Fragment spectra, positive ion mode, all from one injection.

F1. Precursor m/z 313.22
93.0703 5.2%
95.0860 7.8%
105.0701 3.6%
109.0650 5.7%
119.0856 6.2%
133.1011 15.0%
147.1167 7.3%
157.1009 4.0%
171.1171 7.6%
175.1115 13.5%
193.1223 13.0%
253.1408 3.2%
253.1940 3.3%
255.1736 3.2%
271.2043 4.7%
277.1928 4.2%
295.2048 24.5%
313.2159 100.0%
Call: Low-mass fragments fit 109.0650 C7H9O+, 105.0701 C8H9+, 95.0860 C7H11+, 93.0703 C7H9+. RT = 5.0 min

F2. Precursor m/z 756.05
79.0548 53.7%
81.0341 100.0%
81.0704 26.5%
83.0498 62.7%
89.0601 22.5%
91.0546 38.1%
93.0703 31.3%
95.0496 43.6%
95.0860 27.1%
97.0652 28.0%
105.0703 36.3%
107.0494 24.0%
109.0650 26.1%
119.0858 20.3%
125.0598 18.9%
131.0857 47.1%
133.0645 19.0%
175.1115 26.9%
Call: Low-mass fragments fit 131.0857 C10H11+, 125.0598 C7H9O2+, 119.0858 C9H11+, 109.0650 C7H9O+, 107.0494 C7H7O+, 105.0703 C8H9+, 97.0652 C6H9O+, 95.0860 C7H11+, 95.0496 C6H7O+, 93.0703 C7H9+, 91.0546 C7H7+, 89.0601 C4H9O2+, 83.0498 C5H7O+, 81.0704 C6H9+, 81.0341 C5H5O+, 79.0548 C6H7+. Often a marker: 91.0546 (benzyl or tropylium), 89.0601 (polyethylene glycol unit); isomers are possible. RT = 4.8 min

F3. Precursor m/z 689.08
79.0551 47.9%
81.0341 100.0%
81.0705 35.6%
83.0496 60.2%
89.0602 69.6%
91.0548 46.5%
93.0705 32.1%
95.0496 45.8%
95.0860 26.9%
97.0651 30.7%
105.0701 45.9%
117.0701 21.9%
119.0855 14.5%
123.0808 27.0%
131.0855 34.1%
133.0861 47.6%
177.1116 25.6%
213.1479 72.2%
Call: Low-mass fragments fit 131.0855 C10H11+, 123.0808 C8H11O+, 119.0855 C9H11+, 117.0701 C9H9+, 105.0701 C8H9+, 97.0651 C6H9O+, 95.0860 C7H11+, 95.0496 C6H7O+, 93.0705 C7H9+, 91.0548 C7H7+, 89.0602 C4H9O2+, 83.0496 C5H7O+, 81.0705 C6H9+, 81.0341 C5H5O+. Often a marker: 91.0548 (benzyl or tropylium), 89.0602 (polyethylene glycol unit); isomers are possible. RT = 4.8 min

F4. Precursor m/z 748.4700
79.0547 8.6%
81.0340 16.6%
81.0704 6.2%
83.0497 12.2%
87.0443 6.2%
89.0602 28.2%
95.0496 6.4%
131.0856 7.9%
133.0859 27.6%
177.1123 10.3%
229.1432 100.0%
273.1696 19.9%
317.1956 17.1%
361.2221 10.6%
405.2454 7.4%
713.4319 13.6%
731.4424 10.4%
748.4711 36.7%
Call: Low-mass fragments fit 131.0856 C10H11+, 95.0496 C6H7O+, 89.0602 C4H9O2+, 87.0443 C4H7O2+, 83.0497 C5H7O+, 81.0704 C6H9+, 81.0340 C5H5O+, 79.0547 C6H7+. Often a marker: 89.0602 (polyethylene glycol unit); isomers are possible. RT = 4.8 min

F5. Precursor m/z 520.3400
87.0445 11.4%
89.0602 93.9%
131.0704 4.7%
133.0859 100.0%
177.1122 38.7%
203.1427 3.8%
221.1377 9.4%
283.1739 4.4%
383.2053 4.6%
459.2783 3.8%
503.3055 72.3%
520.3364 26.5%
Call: Low-mass fragments fit 89.0602 C4H9O2+, 87.0445 C4H7O2+. Often a marker: 89.0602 (polyethylene glycol unit); isomers are possible. RT = 4.9 min

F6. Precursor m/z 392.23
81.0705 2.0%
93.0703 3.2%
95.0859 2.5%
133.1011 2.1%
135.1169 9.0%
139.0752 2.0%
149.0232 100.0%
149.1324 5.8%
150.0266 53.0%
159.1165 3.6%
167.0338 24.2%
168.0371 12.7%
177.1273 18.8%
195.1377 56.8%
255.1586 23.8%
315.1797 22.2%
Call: Low-mass fragments fit 149.1324 C11H17+, 135.1169 C10H15+. RT = 5.2 min

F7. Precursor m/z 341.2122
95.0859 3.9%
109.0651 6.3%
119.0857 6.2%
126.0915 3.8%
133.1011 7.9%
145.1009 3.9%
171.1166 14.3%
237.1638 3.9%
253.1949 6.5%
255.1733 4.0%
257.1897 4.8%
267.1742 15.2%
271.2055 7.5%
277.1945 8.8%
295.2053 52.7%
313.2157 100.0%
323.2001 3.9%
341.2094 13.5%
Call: Low-mass fragments fit 171.1166 C13H15+, 119.0857 C9H11+, 109.0651 C7H9O+. RT = 4.9 min

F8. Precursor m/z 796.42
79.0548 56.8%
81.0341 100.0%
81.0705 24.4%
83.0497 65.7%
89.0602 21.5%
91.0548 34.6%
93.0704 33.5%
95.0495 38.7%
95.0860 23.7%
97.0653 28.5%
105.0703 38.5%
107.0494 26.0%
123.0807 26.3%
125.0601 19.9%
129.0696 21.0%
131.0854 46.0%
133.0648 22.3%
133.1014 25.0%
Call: Low-mass fragments fit 131.0854 C10H11+, 129.0696 C10H9+, 125.0601 C7H9O2+, 123.0807 C8H11O+, 107.0494 C7H7O+, 105.0703 C8H9+, 97.0653 C6H9O+, 95.0860 C7H11+, 95.0495 C6H7O+, 93.0704 C7H9+, 91.0548 C7H7+, 89.0602 C4H9O2+, 83.0497 C5H7O+, 81.0705 C6H9+, 81.0341 C5H5O+, 79.0548 C6H7+. Often a marker: 91.0548 (benzyl or tropylium), 89.0602 (polyethylene glycol unit); isomers are possible. RT = 4.9 min

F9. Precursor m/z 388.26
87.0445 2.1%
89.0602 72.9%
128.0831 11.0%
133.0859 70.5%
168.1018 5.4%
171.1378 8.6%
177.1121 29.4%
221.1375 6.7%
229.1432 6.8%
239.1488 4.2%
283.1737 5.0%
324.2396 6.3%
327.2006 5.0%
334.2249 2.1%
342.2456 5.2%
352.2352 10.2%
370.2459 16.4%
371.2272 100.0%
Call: Low-mass fragments fit 89.0602 C4H9O2+. Often a marker: 89.0602 (polyethylene glycol unit); isomers are possible. RT = 4.8 min

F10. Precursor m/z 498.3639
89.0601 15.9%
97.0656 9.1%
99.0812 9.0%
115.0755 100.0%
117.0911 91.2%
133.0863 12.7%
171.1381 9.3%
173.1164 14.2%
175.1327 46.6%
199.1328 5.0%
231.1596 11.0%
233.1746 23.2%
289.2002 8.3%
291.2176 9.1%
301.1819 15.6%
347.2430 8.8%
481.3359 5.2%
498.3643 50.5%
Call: Low-mass fragments fit 171.1381 C10H19O2+, 117.0911 C6H13O2+, 115.0755 C6H11O2+, 97.0656 C6H9O+, 89.0601 C4H9O2+. Often a marker: 89.0601 (polyethylene glycol unit); isomers are possible. RT = 5.1 min

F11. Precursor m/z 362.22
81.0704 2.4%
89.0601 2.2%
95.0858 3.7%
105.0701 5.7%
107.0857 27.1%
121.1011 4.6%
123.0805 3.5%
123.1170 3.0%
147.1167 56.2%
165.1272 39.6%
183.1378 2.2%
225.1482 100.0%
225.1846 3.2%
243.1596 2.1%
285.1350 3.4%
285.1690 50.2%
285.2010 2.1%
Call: Low-mass fragments fit 165.1272 C11H17O+, 147.1167 C11H15+, 107.0857 C8H11+, 105.0701 C8H9+. RT = 5.1 min

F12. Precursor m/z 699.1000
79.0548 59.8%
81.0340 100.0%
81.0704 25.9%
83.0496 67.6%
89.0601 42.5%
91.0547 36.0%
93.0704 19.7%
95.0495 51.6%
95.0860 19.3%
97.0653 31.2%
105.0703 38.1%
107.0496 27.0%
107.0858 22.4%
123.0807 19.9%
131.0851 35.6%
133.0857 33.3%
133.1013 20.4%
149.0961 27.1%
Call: Low-mass fragments fit 149.0961 C10H13O+, 131.0851 C10H11+, 123.0807 C8H11O+, 107.0858 C8H11+, 107.0496 C7H7O+, 105.0703 C8H9+, 97.0653 C6H9O+, 95.0860 C7H11+, 95.0495 C6H7O+, 93.0704 C7H9+, 91.0547 C7H7+, 89.0601 C4H9O2+, 83.0496 C5H7O+, 81.0704 C6H9+, 81.0340 C5H5O+, 79.0548 C6H7+. Often a marker: 91.0547 (benzyl or tropylium), 89.0601 (polyethylene glycol unit); isomers are possible. RT = 4.8 min

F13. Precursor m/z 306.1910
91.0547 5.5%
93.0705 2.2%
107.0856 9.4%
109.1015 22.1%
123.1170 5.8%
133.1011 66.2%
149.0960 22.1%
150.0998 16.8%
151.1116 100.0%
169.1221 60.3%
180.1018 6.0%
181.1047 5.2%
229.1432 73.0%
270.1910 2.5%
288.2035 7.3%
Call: Low-mass fragments fit 123.1170 C9H15+, 109.1015 C8H13+, 91.0547 C7H7+. RT = 5.1 min

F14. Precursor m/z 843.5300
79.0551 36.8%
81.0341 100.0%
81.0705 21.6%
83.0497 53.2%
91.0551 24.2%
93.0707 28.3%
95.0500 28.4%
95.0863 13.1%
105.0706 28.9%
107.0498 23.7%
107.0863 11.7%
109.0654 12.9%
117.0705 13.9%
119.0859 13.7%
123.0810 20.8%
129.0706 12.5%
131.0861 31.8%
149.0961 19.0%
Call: Low-mass fragments fit 149.0961 C10H13O+, 131.0861 C10H11+, 129.0706 C10H9+, 123.0810 C8H11O+, 119.0859 C9H11+, 117.0705 C9H9+, 109.0654 C7H9O+, 107.0498 C7H7O+, 105.0706 C8H9+, 95.0863 C7H11+, 83.0497 C5H7O+, 81.0705 C6H9+, 81.0341 C5H5O+. RT = 4.9 min

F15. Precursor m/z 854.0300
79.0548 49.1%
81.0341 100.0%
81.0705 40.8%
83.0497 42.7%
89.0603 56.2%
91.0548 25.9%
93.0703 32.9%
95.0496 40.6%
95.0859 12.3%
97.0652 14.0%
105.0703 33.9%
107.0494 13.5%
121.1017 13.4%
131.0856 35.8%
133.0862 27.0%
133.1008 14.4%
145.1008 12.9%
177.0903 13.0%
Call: Low-mass fragments fit 145.1008 C11H13+, 131.0856 C10H11+, 121.1017 C9H13+, 107.0494 C7H7O+, 105.0703 C8H9+, 97.0652 C6H9O+, 95.0859 C7H11+, 95.0496 C6H7O+, 93.0703 C7H9+, 91.0548 C7H7+, 89.0603 C4H9O2+, 83.0497 C5H7O+, 81.0705 C6H9+, 81.0341 C5H5O+, 79.0548 C6H7+. Often a marker: 91.0548 (benzyl or tropylium), 89.0603 (polyethylene glycol unit); isomers are possible. RT = 5.0 min

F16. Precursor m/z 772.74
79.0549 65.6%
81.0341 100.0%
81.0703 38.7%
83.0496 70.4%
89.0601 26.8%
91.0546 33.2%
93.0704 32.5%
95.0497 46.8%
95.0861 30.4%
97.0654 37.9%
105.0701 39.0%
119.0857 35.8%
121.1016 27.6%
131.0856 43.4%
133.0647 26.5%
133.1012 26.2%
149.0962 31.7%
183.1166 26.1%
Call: Low-mass fragments fit 149.0962 C10H13O+, 131.0856 C10H11+, 121.1016 C9H13+, 119.0857 C9H11+, 105.0701 C8H9+, 97.0654 C6H9O+, 95.0861 C7H11+, 95.0497 C6H7O+, 93.0704 C7H9+, 91.0546 C7H7+, 89.0601 C4H9O2+, 83.0496 C5H7O+, 81.0703 C6H9+, 81.0341 C5H5O+, 79.0549 C6H7+. Often a marker: 91.0546 (benzyl or tropylium), 89.0601 (polyethylene glycol unit); isomers are possible. RT = 4.9 min

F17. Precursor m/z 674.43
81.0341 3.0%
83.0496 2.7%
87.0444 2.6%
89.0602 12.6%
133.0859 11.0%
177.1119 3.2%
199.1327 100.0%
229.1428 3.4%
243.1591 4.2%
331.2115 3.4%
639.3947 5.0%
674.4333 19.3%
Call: Low-mass fragments fit 89.0602 C4H9O2+. RT = 4.8 min

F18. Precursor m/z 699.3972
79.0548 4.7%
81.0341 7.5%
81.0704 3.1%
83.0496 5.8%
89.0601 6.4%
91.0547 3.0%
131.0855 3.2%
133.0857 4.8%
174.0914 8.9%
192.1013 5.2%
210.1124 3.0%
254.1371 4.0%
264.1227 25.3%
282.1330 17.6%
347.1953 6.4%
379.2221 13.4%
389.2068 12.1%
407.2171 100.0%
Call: Low-mass fragments fit 89.0601 C4H9O2+, 83.0496 C5H7O+, 81.0341 C5H5O+. RT = 4.9 min

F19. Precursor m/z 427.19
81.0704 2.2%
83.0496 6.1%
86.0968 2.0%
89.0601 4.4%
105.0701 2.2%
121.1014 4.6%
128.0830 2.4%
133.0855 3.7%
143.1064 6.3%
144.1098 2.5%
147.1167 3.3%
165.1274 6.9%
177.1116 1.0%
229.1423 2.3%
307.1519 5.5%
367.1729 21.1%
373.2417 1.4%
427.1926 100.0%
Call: Low-mass fragments fit 165.1274 C11H17O+, 147.1167 C11H15+, 121.1014 C9H13+, 105.0701 C8H9+, 89.0601 C4H9O2+, 86.0968 C5H12N+, 83.0496 C5H7O+, 81.0704 C6H9+. Often a marker: 89.0601 (polyethylene glycol unit); isomers are possible. RT = 4.8 min

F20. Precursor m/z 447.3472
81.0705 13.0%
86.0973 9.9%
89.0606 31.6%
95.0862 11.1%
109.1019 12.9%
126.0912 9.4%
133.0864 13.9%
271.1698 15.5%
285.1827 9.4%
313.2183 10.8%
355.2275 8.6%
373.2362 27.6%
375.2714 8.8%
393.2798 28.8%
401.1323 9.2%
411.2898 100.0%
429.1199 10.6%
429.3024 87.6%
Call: Low-mass fragments fit 126.0912 C7H12NO+, 109.1019 C8H13+, 95.0862 C7H11+, 81.0705 C6H9+. RT = 4.9 min

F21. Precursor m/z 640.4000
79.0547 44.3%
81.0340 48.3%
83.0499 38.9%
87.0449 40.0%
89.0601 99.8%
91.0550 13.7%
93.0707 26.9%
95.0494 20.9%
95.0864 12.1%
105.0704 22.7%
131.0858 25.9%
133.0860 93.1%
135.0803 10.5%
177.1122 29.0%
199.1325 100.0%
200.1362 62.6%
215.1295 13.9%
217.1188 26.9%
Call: Low-mass fragments fit 135.0803 C9H11O+, 131.0858 C10H11+, 105.0704 C8H9+, 95.0494 C6H7O+, 89.0601 C4H9O2+, 83.0499 C5H7O+, 81.0340 C5H5O+, 79.0547 C6H7+. Often a marker: 89.0601 (polyethylene glycol unit); isomers are possible. RT = 4.8 min

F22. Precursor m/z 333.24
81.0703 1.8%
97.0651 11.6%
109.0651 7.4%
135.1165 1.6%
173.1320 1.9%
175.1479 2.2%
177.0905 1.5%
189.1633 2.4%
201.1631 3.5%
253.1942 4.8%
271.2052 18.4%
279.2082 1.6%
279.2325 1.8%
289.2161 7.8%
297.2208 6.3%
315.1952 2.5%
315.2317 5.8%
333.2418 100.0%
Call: Low-mass fragments fit 173.1320 C13H17+, 135.1165 C10H15+, 109.0651 C7H9O+, 97.0651 C6H9O+, 81.0703 C6H9+. RT = 5.2 min

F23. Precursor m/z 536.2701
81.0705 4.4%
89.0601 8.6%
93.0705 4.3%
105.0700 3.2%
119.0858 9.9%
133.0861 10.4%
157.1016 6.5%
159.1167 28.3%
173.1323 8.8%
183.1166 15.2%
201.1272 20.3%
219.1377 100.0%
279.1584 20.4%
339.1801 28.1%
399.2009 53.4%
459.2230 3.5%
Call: Low-mass fragments fit 173.1323 C13H17+, 159.1167 C12H15+, 157.1016 C12H13+, 119.0858 C9H11+, 89.0601 C4H9O2+. RT = 5.2 min

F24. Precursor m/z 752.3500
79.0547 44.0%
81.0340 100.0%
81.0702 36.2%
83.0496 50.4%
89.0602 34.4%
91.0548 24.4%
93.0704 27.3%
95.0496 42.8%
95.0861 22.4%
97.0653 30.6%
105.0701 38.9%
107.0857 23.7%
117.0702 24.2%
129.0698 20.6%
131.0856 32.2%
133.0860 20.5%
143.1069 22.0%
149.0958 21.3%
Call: Low-mass fragments fit 143.1069 C8H15O2+, 131.0856 C10H11+, 129.0698 C10H9+, 117.0702 C9H9+, 107.0857 C8H11+, 105.0701 C8H9+, 97.0653 C6H9O+, 95.0861 C7H11+, 95.0496 C6H7O+, 93.0704 C7H9+, 91.0548 C7H7+, 89.0602 C4H9O2+, 83.0496 C5H7O+, 81.0702 C6H9+, 81.0340 C5H5O+, 79.0547 C6H7+. Often a marker: 91.0548 (benzyl or tropylium), 89.0602 (polyethylene glycol unit); isomers are possible. RT = 5.0 min

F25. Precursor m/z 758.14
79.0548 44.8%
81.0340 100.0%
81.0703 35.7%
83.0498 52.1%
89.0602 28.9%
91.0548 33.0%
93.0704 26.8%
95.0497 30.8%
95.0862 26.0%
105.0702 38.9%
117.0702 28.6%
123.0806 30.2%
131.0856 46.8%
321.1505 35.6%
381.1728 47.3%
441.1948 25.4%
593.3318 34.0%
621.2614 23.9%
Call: Low-mass fragments fit 131.0856 C10H11+, 123.0806 C8H11O+, 117.0702 C9H9+, 105.0702 C8H9+, 95.0862 C7H11+, 95.0497 C6H7O+, 93.0704 C7H9+, 91.0548 C7H7+, 89.0602 C4H9O2+, 83.0498 C5H7O+, 81.0703 C6H9+, 81.0340 C5H5O+, 79.0548 C6H7+. Often a marker: 91.0548 (benzyl or tropylium), 89.0602 (polyethylene glycol unit); isomers are possible. RT = 5.1 min

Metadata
Species: Homo sapiens
Mass spectrometer: Q Exactive
Method: Q Exactive
Material: feces
Project: AMG SeedGrant
MassIVE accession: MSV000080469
